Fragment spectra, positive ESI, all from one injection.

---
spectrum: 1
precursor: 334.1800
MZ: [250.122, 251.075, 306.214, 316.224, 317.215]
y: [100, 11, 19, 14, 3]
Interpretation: Best ion formula, uncertain: C22H24NO2+. Retention 7.5 min.
Peak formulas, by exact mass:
- 250.122 C17H16NO+ (loss of C5H8O)

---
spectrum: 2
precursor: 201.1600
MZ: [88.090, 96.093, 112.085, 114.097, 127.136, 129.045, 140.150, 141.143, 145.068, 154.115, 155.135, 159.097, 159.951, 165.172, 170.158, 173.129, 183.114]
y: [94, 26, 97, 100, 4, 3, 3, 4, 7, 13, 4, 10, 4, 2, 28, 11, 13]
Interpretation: Best ion formula, uncertain: C10H21N2O2+. Much of the strong signal is not assigned to this ion. Retention 7.5 min.

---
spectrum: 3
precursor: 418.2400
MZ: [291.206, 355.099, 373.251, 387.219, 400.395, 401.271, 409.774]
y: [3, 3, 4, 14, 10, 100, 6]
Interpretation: Ion formula C20H36NO8+; adduct and structure open. A better scan would help confirm this. Much of the strong signal is not assigned to this ion. Retention 7.6 min.

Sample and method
Species: Homo sapiens
Instrument: LTQ Orbitrap Velos
Sample: method: lipidomics LC-MS/MS positive mode, HSS T3 column, LTQ Orbitrap Velos; time: 36 h; material: primary human airway epithelial cells; treatment: mock infection
Dataset: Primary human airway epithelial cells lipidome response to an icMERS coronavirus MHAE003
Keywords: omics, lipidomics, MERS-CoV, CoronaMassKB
